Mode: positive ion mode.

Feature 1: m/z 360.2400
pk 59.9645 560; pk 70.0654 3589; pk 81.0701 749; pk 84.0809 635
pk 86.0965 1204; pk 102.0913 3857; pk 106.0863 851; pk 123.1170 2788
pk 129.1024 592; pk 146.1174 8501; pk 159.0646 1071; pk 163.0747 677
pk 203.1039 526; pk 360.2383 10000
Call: Fragments with one fitting formula: 146.1174 C7H16NO2+, 129.1024 C6H13N2O+, 123.1170 C9H15+, 106.0863 C4H12NO2+, 102.0913 C5H12NO+, 86.0965 C5H12N+, 84.0809 C5H10N+, 81.0701 C6H9+, 70.0654 C4H8N+. RT = 2.4 min

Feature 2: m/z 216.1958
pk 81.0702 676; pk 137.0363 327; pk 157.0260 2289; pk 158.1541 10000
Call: Ion C12H26NO2+, likely [M+H]+ of C12H25NO2; structure open. Estimated probability 0.86. RT = 2.5 min.
Assigned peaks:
- 158.1541 C9H20NO+ (loss of C3H6O)
- 81.0702 C6H9+ (loss of C6H17NO2)
Possible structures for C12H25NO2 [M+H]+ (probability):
- 0.11 N-(1-hydroxypropyl)nonanamide, CCCCCCCCC(=O)NC(O)CC
- 0.89 not listed

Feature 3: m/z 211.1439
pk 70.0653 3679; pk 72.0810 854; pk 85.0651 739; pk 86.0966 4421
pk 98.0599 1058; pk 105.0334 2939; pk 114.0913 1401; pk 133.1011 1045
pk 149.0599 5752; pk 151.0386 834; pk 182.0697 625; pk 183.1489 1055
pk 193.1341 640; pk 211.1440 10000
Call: Ion formula C11H19N2O2+; adduct and structure open. Likely class: Carboxylic acids and derivatives. Estimated probability 1.00. RT = 2.5 min.
Assigned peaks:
- 211.1440 C11H19N2O2+ precursor
- 193.1341 C11H17N2O+ (loss of H2O)
- 183.1489 C10H19N2O+ (loss of CO)
- 133.1011 C10H13+ (loss of CH6N2O2)
- 114.0913 C6H12NO+ (loss of C5H7NO)
- 105.0334 C7H5O+ (loss of C4H14N2O)
- 98.0599 C5H8NO+ (loss of C6H11NO)
- 86.0966 C5H12N+ (loss of C6H7NO2)
- 85.0651 C5H9O+ (loss of C6H10N2O)
- 72.0810 C4H10N+ (loss of C7H9NO2)
- 70.0653 C4H8N+ (loss of C7H11NO2)

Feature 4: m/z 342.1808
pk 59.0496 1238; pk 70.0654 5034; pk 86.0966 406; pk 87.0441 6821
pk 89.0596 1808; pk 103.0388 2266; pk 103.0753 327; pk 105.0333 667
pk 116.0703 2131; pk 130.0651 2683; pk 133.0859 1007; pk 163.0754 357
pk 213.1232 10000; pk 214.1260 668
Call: Tentative composition C19H24N3O3+. Estimated probability 0.51. RT = 2.6 min.
Assigned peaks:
- 213.1232 C10H17N2O3+ (loss of C9H7N)
- 130.0651 C9H8N+
- 116.0703 C5H10NO2+
- 105.0333 C7H5O+
- 103.0388 C4H7O3+
- 87.0441 C4H7O2+
- 86.0966 C5H12N+
- 70.0654 C4H8N+
- 59.0496 C3H7O+

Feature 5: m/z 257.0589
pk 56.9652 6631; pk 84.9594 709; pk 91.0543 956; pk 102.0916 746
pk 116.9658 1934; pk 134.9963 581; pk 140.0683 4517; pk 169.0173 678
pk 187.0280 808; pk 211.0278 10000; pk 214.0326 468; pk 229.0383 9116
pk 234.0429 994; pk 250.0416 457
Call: Fragments with one fitting formula: 91.0543 C7H7+. RT = 2.8 min

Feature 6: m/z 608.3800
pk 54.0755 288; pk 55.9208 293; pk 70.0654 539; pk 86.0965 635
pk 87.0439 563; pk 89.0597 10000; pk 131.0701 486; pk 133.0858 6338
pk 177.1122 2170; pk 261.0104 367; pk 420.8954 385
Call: Fragments with one fitting formula: 133.0858 C6H13O3+, 89.0597 C4H9O2+, 87.0439 C4H7O2+, 86.0965 C5H12N+, 70.0654 C4H8N+. Formula candidates: C33H54NO9+ 0.37. RT = 3.0 min

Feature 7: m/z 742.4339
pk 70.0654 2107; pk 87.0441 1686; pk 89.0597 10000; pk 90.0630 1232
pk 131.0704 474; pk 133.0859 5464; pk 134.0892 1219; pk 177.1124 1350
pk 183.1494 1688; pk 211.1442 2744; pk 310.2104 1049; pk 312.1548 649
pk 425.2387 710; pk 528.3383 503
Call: Ion C34H60N7O11+, likely [M+H]+ of C34H59N7O11; structure open. Likely class: Carboxylic acids and derivatives. This scan alone may not settle the call. Estimated probability 0.93. RT = 3.2 min.
Assigned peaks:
- 312.1548 C14H22N3O5+
- 211.1442 C11H19N2O2+
- 183.1494 C10H19N2O+
- 177.1124 C8H17O4+
- 133.0859 C6H13O3+
- 131.0704 C6H11O3+
- 89.0597 C4H9O2+
- 87.0441 C4H7O2+
- 70.0654 C4H8N+

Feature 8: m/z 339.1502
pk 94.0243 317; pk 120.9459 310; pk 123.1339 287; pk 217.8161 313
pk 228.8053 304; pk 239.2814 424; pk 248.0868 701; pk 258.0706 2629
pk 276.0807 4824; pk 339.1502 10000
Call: Tentatively CN(C)CCCC1(c2ccc(F)cc2)OC(=O)c2cc(C#N)ccc21 (C20H19FN2O2, [M+H]+). Estimated probability 0.51. RT = 3.7 min.
Assigned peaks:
- 339.1502 C20H20FN2O2+ precursor
- 276.0807 C18H11FNO+ (loss of C2H9NO)
- 258.0706 C18H9FN+ (loss of C2H11NO2)
- 248.0868 C17H11FN+ (loss of C3H9NO2)
Possible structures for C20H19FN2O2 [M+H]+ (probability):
- 0.51 CN(C)CCCC1(c2ccc(F)cc2)OC(=O)c2cc(C#N)ccc21
- 0.49 not listed

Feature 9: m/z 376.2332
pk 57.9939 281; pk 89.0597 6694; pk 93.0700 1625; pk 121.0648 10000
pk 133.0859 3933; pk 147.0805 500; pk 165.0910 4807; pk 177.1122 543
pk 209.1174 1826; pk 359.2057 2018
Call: [M+NH4]+ of C18H30O7, probably OCCOCCOCCOCCOCCOCCOc1ccccc1. Likely class: Phenol ethers. Estimated probability 0.78. RT = 3.9 min.
Assigned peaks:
- 359.2057 C18H31O7+ (loss of NH3)
- 177.1122 C8H17O4+ (piece *CCOCCOCCOCCO)
- 165.0910 C10H13O2+ (piece *CCOCCOc1ccccc1)
- 147.0805 C10H11O+
- 133.0859 C6H13O3+ (piece *CCOCCOCCO)
- 121.0648 C8H9O+ (piece *CCOc1ccccc1)
- 93.0700 C7H9+
- 89.0597 C4H9O2+ (piece *CCOCCO)
Possible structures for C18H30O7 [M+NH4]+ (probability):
- 0.78 OCCOCCOCCOCCOCCOCCOc1ccccc1
- 0.22 not listed

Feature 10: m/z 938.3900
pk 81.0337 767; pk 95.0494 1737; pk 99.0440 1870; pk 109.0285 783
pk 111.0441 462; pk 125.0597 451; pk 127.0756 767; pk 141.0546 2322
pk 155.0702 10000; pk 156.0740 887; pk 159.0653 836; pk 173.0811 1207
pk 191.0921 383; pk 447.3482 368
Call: Fragments with one fitting formula: 159.0653 C7H11O4+, 155.0702 C8H11O3+, 141.0546 C7H9O3+, 127.0756 C7H11O2+, 109.0285 C6H5O2+, 99.0440 C5H7O2+, 95.0494 C6H7O+, 81.0337 C5H5O+. RT = 4.8 min

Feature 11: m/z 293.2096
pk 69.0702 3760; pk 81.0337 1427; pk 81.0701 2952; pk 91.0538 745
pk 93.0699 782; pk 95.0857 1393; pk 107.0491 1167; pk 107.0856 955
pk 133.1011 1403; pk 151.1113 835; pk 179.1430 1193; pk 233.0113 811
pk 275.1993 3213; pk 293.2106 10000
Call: Tentative composition C18H29O3+. This scan alone may not settle the call. Estimated probability 0.62. RT = 5.1 min.
Assigned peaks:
- 293.2106 C18H29O3+ precursor
- 179.1430 C12H19O+ (loss of C6H10O2)
- 151.1113 C10H15O+ (loss of C8H14O2)
- 133.1011 C10H13+ (loss of C8H16O3)
- 107.0856 C8H11+ (loss of C10H18O3)
- 107.0491 C7H7O+ (loss of C11H22O2)
- 95.0857 C7H11+ (loss of C11H18O3)
- 93.0699 C7H9+
- 91.0538 C7H7+
- 81.0701 C6H9+
- 81.0337 C5H5O+
- 69.0702 C5H9+

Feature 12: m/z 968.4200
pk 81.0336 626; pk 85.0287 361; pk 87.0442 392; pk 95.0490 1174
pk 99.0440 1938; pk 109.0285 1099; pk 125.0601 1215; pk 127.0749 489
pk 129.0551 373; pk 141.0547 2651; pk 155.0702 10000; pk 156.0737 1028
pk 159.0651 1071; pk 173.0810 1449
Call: Fragments with one fitting formula: 173.0810 C8H13O4+, 159.0651 C7H11O4+, 155.0702 C8H11O3+, 141.0547 C7H9O3+, 125.0601 C7H9O2+, 109.0285 C6H5O2+, 99.0440 C5H7O2+, 95.0490 C6H7O+, 81.0336 C5H5O+. RT = 5.1 min

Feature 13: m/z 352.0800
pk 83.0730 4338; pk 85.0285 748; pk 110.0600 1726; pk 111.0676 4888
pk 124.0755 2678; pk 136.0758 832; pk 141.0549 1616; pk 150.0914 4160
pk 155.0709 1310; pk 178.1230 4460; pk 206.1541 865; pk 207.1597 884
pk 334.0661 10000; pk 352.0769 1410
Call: Fragments with one fitting formula: 150.0914 C9H12NO+, 141.0549 C7H9O3+, 136.0758 C8H10NO+, 124.0755 C7H10NO+, 110.0600 C6H8NO+, 85.0285 C4H5O2+. RT = 5.3 min

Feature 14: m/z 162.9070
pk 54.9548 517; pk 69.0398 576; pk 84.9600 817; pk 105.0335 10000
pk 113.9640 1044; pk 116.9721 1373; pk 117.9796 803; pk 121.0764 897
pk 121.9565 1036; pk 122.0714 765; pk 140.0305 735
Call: No annotation. RT = 7.5 min

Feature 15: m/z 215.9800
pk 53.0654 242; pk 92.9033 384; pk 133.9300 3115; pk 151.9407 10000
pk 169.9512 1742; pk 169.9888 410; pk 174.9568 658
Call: Likely inorganic or metal-containing ion. Estimated probability 0.80. RT = 7.8 min

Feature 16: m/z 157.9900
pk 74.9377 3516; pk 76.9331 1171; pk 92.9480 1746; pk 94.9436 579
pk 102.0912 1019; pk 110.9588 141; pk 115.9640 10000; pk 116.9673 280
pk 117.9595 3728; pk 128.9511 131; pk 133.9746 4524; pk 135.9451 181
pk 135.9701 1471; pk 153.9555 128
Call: Likely inorganic or metal-containing ion. Estimated probability 0.80. RT = 7.9 min

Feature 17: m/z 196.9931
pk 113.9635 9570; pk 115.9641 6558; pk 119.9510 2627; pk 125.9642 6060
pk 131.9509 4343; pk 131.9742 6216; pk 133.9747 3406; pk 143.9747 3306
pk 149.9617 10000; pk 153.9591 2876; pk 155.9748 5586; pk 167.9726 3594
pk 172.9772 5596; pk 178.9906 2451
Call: Likely inorganic or metal-containing ion. Estimated probability 0.80. RT = 7.9 min

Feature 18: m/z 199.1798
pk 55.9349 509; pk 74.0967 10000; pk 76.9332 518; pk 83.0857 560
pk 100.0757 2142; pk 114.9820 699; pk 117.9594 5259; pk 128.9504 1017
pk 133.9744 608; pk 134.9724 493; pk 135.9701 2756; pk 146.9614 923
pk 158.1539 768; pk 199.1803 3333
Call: Ion C11H23N2O+, likely [M+H]+ of C11H22N2O; structure open. Likely class: Organic carbonic acids and derivatives. This scan alone may not settle the call. Estimated probability 0.88. RT = 8.4 min.
Assigned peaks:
- 199.1803 C11H23N2O+ precursor
- 158.1539 C9H20NO+ (loss of C2H3N)
- 100.0757 C5H10NO+ (loss of C6H13N)
- 83.0857 C6H11+ (loss of C5H12N2O)
- 74.0967 C4H12N+ (loss of C7H11NO)
Possible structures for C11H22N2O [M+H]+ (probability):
- 0.31 3-cyclohexyl-1,1-diethylurea, CCN(CC)C(=O)NC1CCCCC1
- 0.69 not listed

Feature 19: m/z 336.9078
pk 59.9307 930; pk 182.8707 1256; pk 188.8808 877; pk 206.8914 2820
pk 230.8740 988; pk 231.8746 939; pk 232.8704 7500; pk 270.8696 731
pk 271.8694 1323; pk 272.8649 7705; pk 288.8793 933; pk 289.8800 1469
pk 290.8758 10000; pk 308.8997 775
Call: Likely inorganic or metal-containing ion. Estimated probability 0.80. RT = 11.9 min

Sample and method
Sample origin: Homo sapiens
Acquired on: Q Exactive
Study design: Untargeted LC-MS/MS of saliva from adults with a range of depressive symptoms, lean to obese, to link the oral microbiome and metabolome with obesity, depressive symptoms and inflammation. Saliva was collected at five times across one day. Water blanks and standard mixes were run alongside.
Extract: 80% methanol
Time: waking
Material: saliva
Study: SEED - Saliva Dataset
